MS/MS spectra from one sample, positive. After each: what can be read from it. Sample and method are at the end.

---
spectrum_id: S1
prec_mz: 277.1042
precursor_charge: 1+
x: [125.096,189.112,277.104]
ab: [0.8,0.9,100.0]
Ion C13H18NaO5+, likely [M+Na]+ of C13H18O5; structure open. This scan alone may not settle the call. It comes off at 2.6 min.
Fragment ions: m/z 125.096 C8H13O+ loss of C5H5NaO4 | m/z 189.112 C9H17O4+ loss of C4HNaO | m/z 277.104 C13H18NaO5+ (precursor)

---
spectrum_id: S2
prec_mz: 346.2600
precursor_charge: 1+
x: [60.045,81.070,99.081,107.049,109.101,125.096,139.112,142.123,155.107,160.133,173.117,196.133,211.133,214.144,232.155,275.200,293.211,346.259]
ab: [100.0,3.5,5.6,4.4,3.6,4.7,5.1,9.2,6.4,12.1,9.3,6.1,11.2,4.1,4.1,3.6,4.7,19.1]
Tentative composition C18H36NO5+. This scan alone may not settle the call. It comes off at 2.5 min.
Fragment ions: m/z 99.081 C6H11O+ | m/z 107.049 C7H7O+ | m/z 125.096 C8H13O+ | m/z 139.112 C9H15O+ | m/z 155.107 C9H15O2+ loss of C9H21NO3 | m/z 160.133 C8H18NO2+ loss of C10H18O3 | m/z 173.117 C9H17O3+ loss of C9H19NO2 | m/z 214.144 C11H20NO3+ loss of C7H16O2 | m/z 232.155 C11H22NO4+ loss of C7H14O | m/z 293.211 C18H29O3+ loss of 2 H2O + NH3 | m/z 346.259 C18H36NO5+ (precursor)

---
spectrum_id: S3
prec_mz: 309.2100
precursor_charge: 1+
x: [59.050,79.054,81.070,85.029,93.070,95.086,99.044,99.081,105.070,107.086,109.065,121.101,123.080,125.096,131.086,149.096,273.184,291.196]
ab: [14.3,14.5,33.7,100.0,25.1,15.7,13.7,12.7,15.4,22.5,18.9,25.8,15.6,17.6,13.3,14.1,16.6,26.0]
Fragments with one fitting formula: 131.086 C10H11+, 121.101 C9H13+, 107.086 C8H11+, 105.070 C8H9+, 95.086 C7H11+, 93.070 C7H9+, 85.029 C4H5O2+, 81.070 C6H9+, 79.054 C6H7+, 59.050 C3H7O+. No confident formula. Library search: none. It comes off at 2.5 min.

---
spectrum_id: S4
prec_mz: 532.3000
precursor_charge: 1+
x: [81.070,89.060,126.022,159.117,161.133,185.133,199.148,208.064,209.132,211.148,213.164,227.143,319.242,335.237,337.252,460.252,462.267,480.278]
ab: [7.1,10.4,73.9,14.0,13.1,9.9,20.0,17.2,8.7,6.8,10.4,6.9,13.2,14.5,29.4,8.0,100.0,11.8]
Tentative composition C23H42N5O9+. This spectrum alone may not be enough to confirm it. It comes off at 2.5 min.
Fragment ions: m/z 81.070 C6H9+ | m/z 89.060 C4H9O2+ | m/z 159.117 C12H15+ | m/z 161.133 C12H17+ | m/z 185.133 C14H17+ | m/z 199.148 C15H19+ | m/z 208.064 C13H8N2O+• | m/z 209.132 C16H17+ | m/z 211.148 C16H19+ | m/z 213.164 C16H21+ | m/z 227.143 C16H19O+ | m/z 335.237 C22H29N3+• | m/z 337.252 C22H31N3+•

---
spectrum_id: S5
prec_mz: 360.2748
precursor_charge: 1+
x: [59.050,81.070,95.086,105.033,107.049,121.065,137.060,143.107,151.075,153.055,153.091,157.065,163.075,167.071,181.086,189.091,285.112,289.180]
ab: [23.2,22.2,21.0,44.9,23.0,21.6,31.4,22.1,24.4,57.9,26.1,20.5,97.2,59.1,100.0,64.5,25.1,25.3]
Tentative composition C19H38NO5+. It comes off at 2.4 min.
Fragment ions: m/z 59.050 C3H7O+ | m/z 81.070 C6H9+ | m/z 95.086 C7H11+ | m/z 105.033 C7H5O+ | m/z 107.049 C7H7O+ | m/z 121.065 C8H9O+ | m/z 137.060 C8H9O2+ | m/z 143.107 C8H15O2+ | m/z 151.075 C9H11O2+ | m/z 153.055 C8H9O3+ | m/z 153.091 C9H13O2+ | m/z 157.065 C11H9O+ | m/z 163.075 C10H11O2+ loss of C9H27NO3 | m/z 167.071 C9H11O3+ loss of C10H27NO2 | m/z 181.086 C10H13O3+ loss of C9H25NO2 | m/z 189.091 C12H13O2+ loss of C7H25NO3

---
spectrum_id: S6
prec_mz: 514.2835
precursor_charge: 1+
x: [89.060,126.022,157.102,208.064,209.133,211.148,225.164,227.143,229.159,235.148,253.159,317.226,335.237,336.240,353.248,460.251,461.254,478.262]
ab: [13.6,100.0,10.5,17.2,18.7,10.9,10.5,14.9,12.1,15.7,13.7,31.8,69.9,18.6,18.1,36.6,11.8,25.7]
Tentatively 7-oxo-taurodeoxycholate, CC(CCC(=O)NCCS(=O)(=O)O)C1CCC2C3C(=O)CC4CC(O)CCC4(C)C3CC(O)C12C (C26H43NO7S, [M+H]+). It comes off at 2.5 min.
Possible structures for C26H43NO7S [M+H]+ (probability): 7-oxo-taurodeoxycholate, CC(CCC(=O)NCCS(=O)(=O)O)C1CCC2C3C(=O)CC4CC(O)CCC4(C)C3CC(O)C12C (0.53) | other (0.47)
Fragment ions: m/z 126.022 C2H8NO3S+ | m/z 157.102 C12H13+ | m/z 208.064 C7H14NO4S+ | m/z 209.133 C16H17+ | m/z 211.148 C16H19+ | m/z 225.164 C17H21+ | m/z 227.143 C16H19O+ | m/z 229.159 C16H21O+ | m/z 235.148 C18H19+ | m/z 253.159 C18H21O+ | m/z 317.226 C24H29+ loss of C2H15NO7S | m/z 335.237 C24H31O+ loss of C2H13NO6S | m/z 353.248 C24H33O2+ loss of C2H11NO5S | m/z 460.251 C26H38NO4S+ loss of 3 H2O | m/z 478.262 C26H40NO5S+ loss of 2 H2O

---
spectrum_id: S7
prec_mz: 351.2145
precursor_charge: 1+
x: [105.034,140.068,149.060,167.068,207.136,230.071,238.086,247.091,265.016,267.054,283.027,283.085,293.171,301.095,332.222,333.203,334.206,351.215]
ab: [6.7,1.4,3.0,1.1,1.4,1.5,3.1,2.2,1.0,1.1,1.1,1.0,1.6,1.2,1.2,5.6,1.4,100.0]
Tentative composition C18H32NaO5+. It comes off at 2.5 min.
Fragment ions: m/z 105.034 C7H5O+ | m/z 149.060 C9H9O2+ | m/z 167.068 C7H12NaO3+ loss of C11H20O2 | m/z 207.136 C11H20NaO2+ loss of C7H12O3 | m/z 293.171 C15H26NaO4+ loss of C3H6O | m/z 333.203 C18H30NaO4+ loss of H2O | m/z 351.215 C18H32NaO5+ (precursor)

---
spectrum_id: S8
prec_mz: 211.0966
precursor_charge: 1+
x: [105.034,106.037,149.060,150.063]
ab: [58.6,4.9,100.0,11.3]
Tentatively 2-(2-Hydroxyethoxy)ethyl benzoate, O=C(OCCOCCO)c1ccccc1 or a related isomer (C11H14O4, [M+H]+). It comes off at 2.5 min.
Possible structures for C11H14O4 [M+H]+ (probability): 2-(2-Hydroxyethoxy)ethyl benzoate, O=C(OCCOCCO)c1ccccc1 (0.44) | other (0.56)
Fragment ions: m/z 105.034 C7H5O+ loss of C4H10O3 | m/z 149.060 C9H9O2+ loss of C2H6O2

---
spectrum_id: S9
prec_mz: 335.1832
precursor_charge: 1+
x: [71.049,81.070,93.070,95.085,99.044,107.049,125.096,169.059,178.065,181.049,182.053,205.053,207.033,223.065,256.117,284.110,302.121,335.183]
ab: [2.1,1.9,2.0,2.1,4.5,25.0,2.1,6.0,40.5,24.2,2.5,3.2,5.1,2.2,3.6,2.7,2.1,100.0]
Ion C17H28NaO5+, likely [M+Na]+ of C17H28O5; structure open. This scan alone may not settle the call. It comes off at 2.5 min.
Fragment ions: m/z 71.049 C4H7O+ | m/z 81.070 C6H9+ | m/z 93.070 C7H9+ | m/z 95.085 C7H11+ | m/z 99.044 C5H7O2+ | m/z 107.049 C7H7O+ | m/z 125.096 C8H13O+ | m/z 181.049 C9H9O4+ loss of C8H19NaO | m/z 335.183 C17H28NaO5+ (precursor)

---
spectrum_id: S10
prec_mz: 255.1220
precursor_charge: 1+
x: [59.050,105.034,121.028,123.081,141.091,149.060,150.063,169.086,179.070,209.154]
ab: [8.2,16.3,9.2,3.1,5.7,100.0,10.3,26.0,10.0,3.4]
Tentatively 2-[2-(2-hydroxyethoxy)ethoxy]ethyl benzoate, O=C(OCCOCCOCCO)c1ccccc1 (C13H18O5, [M+H]+). It comes off at 2.6 min.
Possible structures for C13H18O5 [M+H]+ (probability): 2-[2-(2-hydroxyethoxy)ethoxy]ethyl benzoate, O=C(OCCOCCOCCO)c1ccccc1 (0.62) | other (0.38)
Fragment ions: m/z 59.050 C3H7O+ loss of C10H12O4 | m/z 105.034 C7H5O+ loss of C6H14O4 | m/z 121.028 C7H5O2+ loss of C6H14O3 | m/z 141.091 C8H13O2+ loss of C5H6O3 | m/z 149.060 C9H9O2+ loss of C4H10O3 | m/z 169.086 C9H13O3+ loss of C4H6O2 | m/z 179.070 C10H11O3+ loss of C3H8O2

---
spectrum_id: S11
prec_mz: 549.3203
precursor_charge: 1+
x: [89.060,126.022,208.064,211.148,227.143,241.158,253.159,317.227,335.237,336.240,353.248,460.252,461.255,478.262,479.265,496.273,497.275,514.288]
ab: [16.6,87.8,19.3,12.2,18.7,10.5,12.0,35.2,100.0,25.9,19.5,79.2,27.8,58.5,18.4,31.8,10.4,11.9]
Ion C26H49N2O8S+, likely [M+NH4]+ of C26H45NO8S; structure open. This scan alone may not settle the call. It comes off at 2.5 min.
Fragment ions: m/z 89.060 C4H9O2+ | m/z 126.022 C2H8NO3S+ | m/z 208.064 C7H14NO4S+ | m/z 211.148 C16H19+ | m/z 227.143 C16H19O+ | m/z 241.158 C17H21O+ | m/z 317.227 C16H33N2O2S+ | m/z 460.252 C26H38NO4S+ loss of H11NO4 | m/z 478.262 C26H40NO5S+ loss of H9NO3 | m/z 496.273 C26H42NO6S+ loss of 2 H2O + NH3

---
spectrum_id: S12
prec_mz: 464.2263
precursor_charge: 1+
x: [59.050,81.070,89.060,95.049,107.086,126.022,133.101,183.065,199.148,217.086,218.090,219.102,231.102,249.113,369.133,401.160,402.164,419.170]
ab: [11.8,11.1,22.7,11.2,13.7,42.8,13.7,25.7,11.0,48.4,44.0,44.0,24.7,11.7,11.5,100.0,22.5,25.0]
Losses from the precursor: C2H7N to 419.170. Fragments with one fitting formula: 133.101 C10H13+, 107.086 C8H11+, 89.060 C4H9O2+, 81.070 C6H9+, 59.050 C3H7O+. No confident formula. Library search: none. It comes off at 2.5 min.

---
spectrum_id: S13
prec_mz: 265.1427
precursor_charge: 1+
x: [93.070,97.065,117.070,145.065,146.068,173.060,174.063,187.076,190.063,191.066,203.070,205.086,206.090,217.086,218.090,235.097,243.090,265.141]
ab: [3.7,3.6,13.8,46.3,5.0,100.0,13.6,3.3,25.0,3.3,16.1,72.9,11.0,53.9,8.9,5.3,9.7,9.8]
Tentative composition C15H21O4+. This scan alone may not settle the call. It comes off at 2.6 min.
Fragment ions: m/z 117.070 C9H9+ loss of C6H12O4 | m/z 145.065 C10H9O+ loss of C5H12O3 | m/z 190.063 C11H10O3+• | m/z 203.070 C12H11O3+ loss of C3H10O | m/z 205.086 C12H13O3+ loss of C3H8O | m/z 217.086 C13H13O3+ loss of C2H8O | m/z 235.097 C13H15O4+ loss of C2H6 | m/z 265.141 C15H21O4+ (precursor)

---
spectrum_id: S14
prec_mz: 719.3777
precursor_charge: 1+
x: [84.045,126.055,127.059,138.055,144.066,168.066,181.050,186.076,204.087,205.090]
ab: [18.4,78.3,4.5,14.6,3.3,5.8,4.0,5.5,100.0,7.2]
Tentative composition C34H59N2O12S+. It comes off at 2.7 min.
Fragment ions: m/z 84.045 C4H6NO+ | m/z 126.055 C6H8NO2+ | m/z 138.055 C7H8NO2+ | m/z 168.066 C8H10NO3+ | m/z 186.076 C8H12NO4+ | m/z 204.087 C8H14NO5+

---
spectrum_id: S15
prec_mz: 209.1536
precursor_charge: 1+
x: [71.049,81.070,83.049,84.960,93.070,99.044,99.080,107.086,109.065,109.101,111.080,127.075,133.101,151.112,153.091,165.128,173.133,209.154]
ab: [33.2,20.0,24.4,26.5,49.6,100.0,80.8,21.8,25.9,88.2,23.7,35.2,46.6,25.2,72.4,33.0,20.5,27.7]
Ion C13H21O2+, likely [M+H]+ of C13H20O2; structure open. It comes off at 2.6 min.
Fragment ions: m/z 71.049 C4H7O+ loss of C9H14O | m/z 81.070 C6H9+ loss of C7H12O2 | m/z 83.049 C5H7O+ loss of C8H14O | m/z 93.070 C7H9+ loss of C6H12O2 | m/z 99.044 C5H7O2+ loss of C8H14 | m/z 99.080 C6H11O+ loss of C7H10O | m/z 107.086 C8H11+ loss of C5H10O2 | m/z 109.065 C7H9O+ loss of C6H12O | m/z 109.101 C8H13+ loss of C5H8O2 | m/z 111.080 C7H11O+ loss of C6H10O | m/z 127.075 C7H11O2+ loss of C6H10 | m/z 133.101 C10H13+ loss of C3H8O2 | m/z 151.112 C10H15O+ loss of C3H6O | m/z 153.091 C9H13O2+ loss of C4H8 | m/z 165.128 C11H17O+ loss of C2H4O | m/z 173.133 C13H17+ loss of 2 H2O | m/z 209.154 C13H21O2+ (precursor)

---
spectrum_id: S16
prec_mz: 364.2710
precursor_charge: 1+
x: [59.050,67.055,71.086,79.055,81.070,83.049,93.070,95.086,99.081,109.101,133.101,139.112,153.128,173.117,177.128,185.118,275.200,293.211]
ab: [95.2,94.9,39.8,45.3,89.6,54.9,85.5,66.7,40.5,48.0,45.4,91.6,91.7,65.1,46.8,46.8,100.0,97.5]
Tentative composition C18H38NO6+. This ion alone may not settle the call. It comes off at 2.6 min.
Fragment ions: m/z 59.050 C3H7O+ | m/z 67.055 C5H7+ | m/z 71.086 C5H11+ | m/z 79.055 C6H7+ | m/z 81.070 C6H9+ | m/z 83.049 C5H7O+ | m/z 93.070 C7H9+ | m/z 95.086 C7H11+ | m/z 99.081 C6H11O+ | m/z 109.101 C8H13+ | m/z 133.101 C10H13+ | m/z 139.112 C9H15O+ | m/z 153.128 C10H17O+ | m/z 173.117 C9H17O3+ loss of C9H21NO3 | m/z 177.128 C12H17O+ loss of C6H21NO5 | m/z 185.118 C10H17O3+ loss of C8H21NO3 | m/z 275.200 C18H27O2+ loss of H11NO4 | m/z 293.211 C18H29O3+ loss of H9NO3

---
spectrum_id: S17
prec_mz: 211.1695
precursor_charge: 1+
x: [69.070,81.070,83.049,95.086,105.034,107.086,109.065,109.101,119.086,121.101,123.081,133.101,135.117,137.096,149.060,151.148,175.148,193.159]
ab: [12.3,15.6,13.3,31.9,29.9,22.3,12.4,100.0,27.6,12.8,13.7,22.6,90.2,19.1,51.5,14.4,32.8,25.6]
Ion C13H23O2+, likely [M+H]+ of C13H22O2; structure open. It comes off at 2.7 min.
Fragment ions: m/z 69.070 C5H9+ loss of C8H14O2 | m/z 81.070 C6H9+ loss of C7H14O2 | m/z 83.049 C5H7O+ loss of C8H16O | m/z 95.086 C7H11+ loss of C6H12O2 | m/z 107.086 C8H11+ loss of C5H12O2 | m/z 109.065 C7H9O+ loss of C6H14O | m/z 109.101 C8H13+ loss of C5H10O2 | m/z 121.101 C9H13+ loss of C4H10O2 | m/z 123.081 C8H11O+ loss of C5H12O | m/z 133.101 C10H13+ loss of C3H10O2 | m/z 135.117 C10H15+ loss of C3H8O2 | m/z 137.096 C9H13O+ loss of C4H10O | m/z 151.148 C11H19+ loss of C2H4O2 | m/z 175.148 C13H19+ loss of 2 H2O | m/z 193.159 C13H21O+ loss of H2O

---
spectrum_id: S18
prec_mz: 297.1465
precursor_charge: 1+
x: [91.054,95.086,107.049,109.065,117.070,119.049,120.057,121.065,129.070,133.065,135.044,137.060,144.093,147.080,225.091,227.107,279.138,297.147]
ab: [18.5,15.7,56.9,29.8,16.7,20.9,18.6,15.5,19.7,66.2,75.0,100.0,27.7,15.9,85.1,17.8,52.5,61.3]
Ion C19H21O3+, likely [M+H]+ of C19H20O3; structure open. This scan alone may not settle the call. It comes off at 2.7 min.
Fragment ions: m/z 91.054 C7H7+ | m/z 95.086 C7H11+ | m/z 107.049 C7H7O+ loss of C12H14O2 | m/z 109.065 C7H9O+ loss of C12H12O2 | m/z 117.070 C9H9+ loss of C10H12O3 | m/z 119.049 C8H7O+ loss of C11H14O2 | m/z 120.057 C8H8O+• | m/z 121.065 C8H9O+ loss of C11H12O2 | m/z 129.070 C10H9+ loss of C9H12O3 | m/z 133.065 C9H9O+ loss of C10H12O2 | m/z 135.044 C8H7O2+ loss of C11H14O | m/z 137.060 C8H9O2+ loss of C11H12O | m/z 144.093 C11H12+• | m/z 147.080 C10H11O+ loss of C9H10O2 | m/z 225.091 C15H13O2+ loss of C4H8O | m/z 227.107 C15H15O2+ loss of C4H6O | m/z 279.138 C19H19O2+ loss of H2O | m/z 297.147 C19H21O3+ (precursor)

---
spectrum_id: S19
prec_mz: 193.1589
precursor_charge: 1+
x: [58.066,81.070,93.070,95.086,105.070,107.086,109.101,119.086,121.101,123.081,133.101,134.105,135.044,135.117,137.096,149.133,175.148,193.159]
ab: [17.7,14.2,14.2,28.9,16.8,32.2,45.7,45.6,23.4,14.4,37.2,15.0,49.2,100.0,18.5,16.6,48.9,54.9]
Ion C13H21O+, likely [M+H]+ of C13H20O; structure open. It comes off at 2.7 min.
Possible structures for C13H20O [M+H]+ (probability): Ionone, CC(=O)C=CC1C(C)=CCCC1(C)C (0.19) | pseudoionone, CC(=O)C=CC=C(C)CCC=C(C)C (0.08) | 4-(3,5,5-trimethylcyclohex-2-en-1-yl)but-3-en-2-one, CC(=O)C=CC1C=C(C)CC(C)(C)C1 (0.04) | other (0.69)
Fragment ions: m/z 81.070 C6H9+ loss of C7H12O | m/z 93.070 C7H9+ loss of C6H12O | m/z 95.086 C7H11+ loss of C6H10O | m/z 105.070 C8H9+ loss of C5H12O | m/z 107.086 C8H11+ loss of C5H10O | m/z 109.101 C8H13+ loss of C5H8O | m/z 119.086 C9H11+ loss of C4H10O | m/z 121.101 C9H13+ loss of C4H8O | m/z 123.081 C8H11O+ loss of C5H10 | m/z 133.101 C10H13+ loss of C3H8O | m/z 135.117 C10H15+ loss of C3H6O | m/z 137.096 C9H13O+ loss of C4H8 | m/z 149.133 C11H17+ loss of C2H4O | m/z 175.148 C13H19+ loss of H2O | m/z 193.159 C13H21O+ (precursor)

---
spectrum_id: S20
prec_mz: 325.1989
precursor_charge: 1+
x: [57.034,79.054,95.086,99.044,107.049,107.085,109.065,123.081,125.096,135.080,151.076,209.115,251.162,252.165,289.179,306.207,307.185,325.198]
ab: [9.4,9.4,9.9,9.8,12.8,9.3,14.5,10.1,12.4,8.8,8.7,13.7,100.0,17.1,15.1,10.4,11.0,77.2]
Ion formula C18H29O5+; adduct and structure open. This scan alone may not settle the call. It comes off at 2.6 min.

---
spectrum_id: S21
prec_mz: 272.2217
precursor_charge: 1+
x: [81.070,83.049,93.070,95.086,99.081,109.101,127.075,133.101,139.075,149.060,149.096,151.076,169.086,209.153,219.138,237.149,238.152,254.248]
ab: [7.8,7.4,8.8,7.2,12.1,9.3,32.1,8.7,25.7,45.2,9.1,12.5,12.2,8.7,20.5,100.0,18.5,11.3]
Tentative composition C15H30NO3+. Some main peaks are unassigned, so the spectrum may be mixed. It comes off at 2.6 min.

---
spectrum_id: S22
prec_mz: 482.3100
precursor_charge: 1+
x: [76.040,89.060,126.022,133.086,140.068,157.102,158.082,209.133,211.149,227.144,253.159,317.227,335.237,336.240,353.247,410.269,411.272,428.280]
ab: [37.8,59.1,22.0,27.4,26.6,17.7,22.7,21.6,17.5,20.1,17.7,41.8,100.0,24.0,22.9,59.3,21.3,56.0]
Ion C26H44NO7+, likely [M+H]+ of C26H43NO7; structure open. Likely class: Steroids and steroid derivatives. It comes off at 2.6 min.
Fragment ions: m/z 76.040 C2H6NO2+ | m/z 157.102 C12H13+ | m/z 158.082 C7H12NO3+ | m/z 209.133 C16H17+ | m/z 211.149 C16H19+ | m/z 227.144 C16H19O+ | m/z 253.159 C18H21O+ | m/z 317.227 C24H29+ loss of C2H15NO7 | m/z 335.237 C24H31O+ loss of C2H13NO6 | m/z 353.247 C24H33O2+ loss of C2H11NO5 | m/z 410.269 C26H36NO3+ loss of H8O4 | m/z 428.280 C26H38NO4+ loss of 3 H2O

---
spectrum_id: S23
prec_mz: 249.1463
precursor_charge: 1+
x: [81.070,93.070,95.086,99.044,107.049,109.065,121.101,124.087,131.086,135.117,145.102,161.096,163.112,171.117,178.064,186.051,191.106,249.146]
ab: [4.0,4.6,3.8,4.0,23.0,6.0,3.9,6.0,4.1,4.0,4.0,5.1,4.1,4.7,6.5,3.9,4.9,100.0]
Ion C13H22NaO3+, likely [M+Na]+ of C13H22O3; structure open. It comes off at 2.5 min.
Fragment ions: m/z 81.070 C6H9+ loss of C7H13NaO3 | m/z 93.070 C7H9+ loss of C6H13NaO3 | m/z 95.086 C7H11+ loss of C6H11NaO3 | m/z 99.044 C5H7O2+ loss of C8H15NaO | m/z 107.049 C7H7O+ loss of C6H15NaO2 | m/z 109.065 C7H9O+ loss of C6H13NaO2 | m/z 121.101 C9H13+ loss of C4H9NaO3 | m/z 131.086 C10H11+ loss of C3H11NaO3 | m/z 135.117 C10H15+ loss of C3H7NaO3 | m/z 145.102 C11H13+ loss of C2H9NaO3 | m/z 161.096 C11H13O+ loss of C2H9NaO2 | m/z 163.112 C11H15O+ loss of C2H7NaO2 | m/z 171.117 C13H15+ loss of H7NaO3 | m/z 249.146 C13H22NaO3+ (precursor)

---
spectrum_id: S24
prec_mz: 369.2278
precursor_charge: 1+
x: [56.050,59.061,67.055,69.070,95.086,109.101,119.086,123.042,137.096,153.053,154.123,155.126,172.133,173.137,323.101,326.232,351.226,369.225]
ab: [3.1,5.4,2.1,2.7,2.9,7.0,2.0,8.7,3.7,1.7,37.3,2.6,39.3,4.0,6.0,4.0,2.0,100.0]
Tentative composition C20H33O6+. This spectrum alone may not be enough to confirm it. It comes off at 2.6 min.

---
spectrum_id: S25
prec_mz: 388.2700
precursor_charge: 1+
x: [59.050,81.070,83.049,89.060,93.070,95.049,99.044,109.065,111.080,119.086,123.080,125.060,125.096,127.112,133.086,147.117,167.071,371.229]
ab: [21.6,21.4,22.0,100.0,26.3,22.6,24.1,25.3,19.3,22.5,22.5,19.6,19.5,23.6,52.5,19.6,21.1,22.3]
Ion C20H38NO6+, likely [M+NH4]+ of C20H34O6; structure open. It comes off at 2.6 min.
Fragment ions: m/z 59.050 C3H7O+ | m/z 81.070 C6H9+ | m/z 83.049 C5H7O+ | m/z 89.060 C4H9O2+ | m/z 93.070 C7H9+ | m/z 95.049 C6H7O+ | m/z 99.044 C5H7O2+ | m/z 109.065 C7H9O+ | m/z 111.080 C7H11O+ | m/z 119.086 C9H11+ | m/z 123.080 C8H11O+ | m/z 125.060 C7H9O2+ | m/z 125.096 C8H13O+ | m/z 127.112 C8H15O+ | m/z 133.086 C6H13O3+ | m/z 147.117 C11H15+ | m/z 167.071 C9H11O3+

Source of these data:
Sample origin: Homo sapiens
Instrument: Q Exactive
Sample metadata: material: feces; method: C18 reverse phase, positive ESI, Q Exactive; time: day 6; extract: ethanol-water (9:1)
Tags: SEED, untargeted metabolomics, fecal
